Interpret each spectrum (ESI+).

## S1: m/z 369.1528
strong (>30%): 95.086 [C7H11+] 107.086 [C8H11+] 119.086 [C9H11+] 121.102 [C9H13+] 135.081 [C9H11O+] 145.101 171.117 [C13H15+] 183.117 [C14H15+] 266.248 351.200
Result: Ion C16H26NaO8+, likely [M+Na]+ of C16H26O8; structure open. This scan alone may not settle the call. tR 574 s.

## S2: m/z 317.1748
strong (>30%): 271.170 [C18H23O2+] 299.165 [C19H23O3+] 299.201 317.175 [C19H25O4+ precursor]
medium (5-30%): 119.086 [C9H11+] 133.101 [C10H13+] 153.127 [C10H17O+] 157.101 257.154 [C17H21O2+] 281.154
Result: Ion C19H25O4+, likely [M+H]+ of C19H24O4; structure open. tR 575 s.

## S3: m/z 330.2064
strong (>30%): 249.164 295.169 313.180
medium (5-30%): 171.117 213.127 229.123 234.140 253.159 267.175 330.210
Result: Ion C20H28NO3+, likely [M+NH4]+ of C20H24O3; structure open. tR 571 s.

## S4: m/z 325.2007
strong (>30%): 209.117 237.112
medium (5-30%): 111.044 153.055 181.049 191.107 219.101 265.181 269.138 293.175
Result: Ion C18H29O5+, likely [M+H]+ of C18H28O5; structure open. tR 577 s.

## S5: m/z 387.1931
strong (>30%): 175.016 [C8H8KO2+] 331.131 369.207
medium (5-30%): 81.070 [C6H9+] 83.050 [C5H7O+] 107.086 [C8H11+] 109.065 [C7H9O+] 119.086 [C9H11+] 323.201 341.211
Result: Tentative composition C21H32KO4+. Class: Steroids and steroid derivatives. tR 574 s.

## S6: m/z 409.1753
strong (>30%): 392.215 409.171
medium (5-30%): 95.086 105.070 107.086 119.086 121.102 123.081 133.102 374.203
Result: By mass alone: 133.102 C10H13+, 123.081 C8H11O+, 121.102 C9H13+, 119.086 C9H11+, 107.086 C8H11+, 105.070 C8H9+, 95.086 C7H11+. Formula: undetermined. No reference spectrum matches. tR 573 s.

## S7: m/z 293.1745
strong (>30%): 209.117 [C12H17O3+] 237.112 [C13H17O4+]
medium (5-30%): 111.044 [C6H7O2+] 153.055 [C8H9O3+] 181.050 [C9H9O4+] 191.107 [C12H15O2+] 195.101 [C11H15O3+] 219.102 [C13H15O3+] 247.169 293.175 [C17H25O4+ precursor]
Result: Ion C17H25O4+, likely [M+H]+ of C17H24O4; structure open. tR 576 s.

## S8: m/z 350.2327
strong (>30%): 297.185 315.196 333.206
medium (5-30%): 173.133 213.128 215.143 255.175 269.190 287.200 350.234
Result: Ion C20H32NO4+, likely [M+NH4]+ of C20H28O4; structure open. tR 570 s.

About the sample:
Source given for the study: environmental samples
Instrument: Q Exactive
Preparation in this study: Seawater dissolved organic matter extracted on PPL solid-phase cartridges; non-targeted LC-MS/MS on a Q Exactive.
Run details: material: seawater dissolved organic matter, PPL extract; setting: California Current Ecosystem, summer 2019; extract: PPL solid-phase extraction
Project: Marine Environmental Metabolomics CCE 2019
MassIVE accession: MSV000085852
